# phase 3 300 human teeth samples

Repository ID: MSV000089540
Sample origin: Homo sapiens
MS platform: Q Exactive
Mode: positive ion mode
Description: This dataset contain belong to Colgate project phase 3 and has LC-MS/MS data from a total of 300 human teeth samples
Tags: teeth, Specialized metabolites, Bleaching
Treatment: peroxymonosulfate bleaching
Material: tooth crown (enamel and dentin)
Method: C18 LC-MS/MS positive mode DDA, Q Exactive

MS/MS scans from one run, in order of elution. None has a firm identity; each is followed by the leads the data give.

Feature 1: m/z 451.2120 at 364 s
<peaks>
97.0651(10) [C6H9O+]
105.0700(29) [C8H9+]
227.1279(14) [C12H19O4+]
269.1175(16) [C17H17O3+]
309.1121(12) [C19H17O4+]
325.1083(41) [C19H17O5+]
339.1233(100) [C20H19O5+]
381.1681(75)
381.2089(14)
382.1727(11)
</peaks>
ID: Ion formula probably C27H31O6+. (p = 0.52)

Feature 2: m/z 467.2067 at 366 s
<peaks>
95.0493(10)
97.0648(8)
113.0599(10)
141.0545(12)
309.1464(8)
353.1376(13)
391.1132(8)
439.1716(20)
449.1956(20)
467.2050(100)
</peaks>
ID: Ion formula probably C27H31O7+. A better scan would help confirm this.

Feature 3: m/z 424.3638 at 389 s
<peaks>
57.0704(21) [C4H9+]
71.0859(15) [C5H11+]
73.0652(3)
85.1014(15) [C6H13+]
89.0599(100)
107.9670(5)
133.0863(49)
151.0966(3)
177.1122(6)
239.1487(9) [C10H23O6+]
</peaks>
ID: Tentatively Laureth-5, CCCCCCCCCCCCOCCOCCOCCOCCOCCO or a related isomer (C22H46O6, [M+NH4]+). Class: Organooxygen compounds. (p = 0.68).
Chance of each structure for C22H46O6 [M+NH4]+: Laureth-5, CCCCCCCCCCCCOCCOCCOCCOCCOCCO: 68%; CCCCCC(C)CCCCCOCCOCCOCCOCCOCCO: 7%; CCCCCCCCC(C)CCOCCOCCOCCOCCOCCO: 6%; CCCCCCC(C)CCCCOCCOCCOCCOCCOCCO: 3%; something else: 16%

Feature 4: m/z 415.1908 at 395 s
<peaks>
74.0968(21)
105.0337(30) [C7H5O+]
119.0859(57) [C9H11+]
345.1478(17)
355.1338(18) [C24H19O3+ loss of C3H8O]
369.1848(21) [C26H25O2+ loss of CH2O2]
387.1955(95) [C26H27O3+ loss of CO]
388.1985(19)
397.1825(24)
415.1914(100) [C27H27O4+ precursor]
</peaks>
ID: Ion formula probably C27H27O4+. (p = 0.54)

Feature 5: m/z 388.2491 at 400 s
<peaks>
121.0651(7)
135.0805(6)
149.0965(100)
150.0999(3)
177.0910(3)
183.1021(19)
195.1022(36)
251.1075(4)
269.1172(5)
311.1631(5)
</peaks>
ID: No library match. Candidate ion formulas, none certain: C23H34NO4+, score 0.87. If right, neutral C23H33NO4, [M+H]+. If C23H34NO4+: fragment formulas: 195.1022 C11H15O3+, 183.1021 C10H15O3+, 149.0965 C10H13O+, 135.0805 C9H11O+, 121.0651 C8H9O+.

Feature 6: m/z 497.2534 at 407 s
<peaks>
177.0914(82) [C11H13O2+]
178.0949(5)
191.1076(4) [C12H15O2+]
193.0867(7) [C11H13O3+]
219.1383(100) [C14H19O2+]
220.1414(8)
247.0964(12) [C14H15O4+]
247.1333(31) [C15H19O3+]
261.1483(8) [C16H21O3+]
289.1440(19) [C17H21O4+]
</peaks>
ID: Ion formula probably C29H37O7+. This ion alone may not settle the call. (p = 0.63)

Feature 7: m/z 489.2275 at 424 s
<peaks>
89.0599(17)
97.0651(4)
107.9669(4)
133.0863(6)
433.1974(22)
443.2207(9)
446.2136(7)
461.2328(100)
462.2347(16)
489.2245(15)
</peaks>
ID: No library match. Candidate ion formulas, none certain: C22H37N2O8S+, score 0.09. Mass differences fit CO to 461.2328. By mass alone: 133.0863 C6H13O3+, 89.0599 C4H9O2+. Possible markers: 89.0599 (polyethylene glycol unit).

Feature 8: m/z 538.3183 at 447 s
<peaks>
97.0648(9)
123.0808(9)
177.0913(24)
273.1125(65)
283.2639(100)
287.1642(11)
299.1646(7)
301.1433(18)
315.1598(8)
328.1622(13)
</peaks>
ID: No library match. No formula scored well. By mass alone: 97.0648 C6H9O+.

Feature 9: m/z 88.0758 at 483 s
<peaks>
53.0391(5) [C4H5+ loss of H2O + NH3]
58.0656(4)
59.0609(3)
70.0655(100) [C4H8N+ loss of H2O]
71.0496(8) [C4H7O+ loss of NH3]
88.0758(38) [C4H10NO+ precursor]
</peaks>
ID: Ion C4H10NO+, likely [M+H]+ of C4H9NO; structure open. A better scan would help confirm this. (p = 0.84).
Chance of each structure for C4H9NO [M+H]+: 3-methylazetidin-2-ol, CC1CNC1O: 24%; 3-aminobut-3-en-2-ol, C=C(N)C(C)O: 15%; 1-aminocyclobutan-1-ol, NC1(O)CCC1: 6%; 2-(1-Aziridinyl)ethanol, OCCN1CC1: 4%; something else: 51%

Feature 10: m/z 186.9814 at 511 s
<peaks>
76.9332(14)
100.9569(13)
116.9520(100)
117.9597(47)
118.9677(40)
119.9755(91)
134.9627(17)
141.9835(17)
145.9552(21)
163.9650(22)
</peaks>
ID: Reads as inorganic or metal-containing ion. (p = 0.80)

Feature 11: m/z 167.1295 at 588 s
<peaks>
59.0609(35) [C2H7N2+]
83.0607(32) [C4H7N2+ loss of C4H8N2]
98.0477(100)
109.0651(31)
111.0922(50) [C6H11N2+ loss of C2H4N2]
122.0714(35) [C6H8N3+ loss of C2H7N]
124.0877(51) [C6H10N3+ loss of C2H5N]
125.0825(24) [C5H9N4+ loss of C3H6]
126.0862(32)
139.0745(81)
</peaks>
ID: Composition C8H15N4+; not identified further. (p = 0.91)

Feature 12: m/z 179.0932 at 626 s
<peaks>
56.0136(6) [C2H2NO+]
95.0604(16) [C5H7N2+ loss of C3H4N2O]
96.0559(6) [C4H6N3+ loss of C4H5NO]
97.0398(8) [C4H5N2O+ loss of C4H6N2]
110.0716(8) [C5H8N3+ loss of C3H3NO]
136.0875(14) [C7H10N3+ loss of HNCO]
137.0826(100) [C6H9N4+ loss of C2H2O]
161.0826(19) [C8H9N4+ loss of H2O]
162.1026(6)
179.0933(18) [C8H11N4O+ precursor]
</peaks>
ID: Ion C8H11N4O+, likely [M+H]+ of C8H10N4O; structure open. (p = 0.82).
Chance of each structure for C8H10N4O [M+H]+: N-[(Z)-1-pyrazin-2-ylethylideneamino]acetamide, CC(=O)NN=C(C)c1cnccn1: 11%; something else: 89%
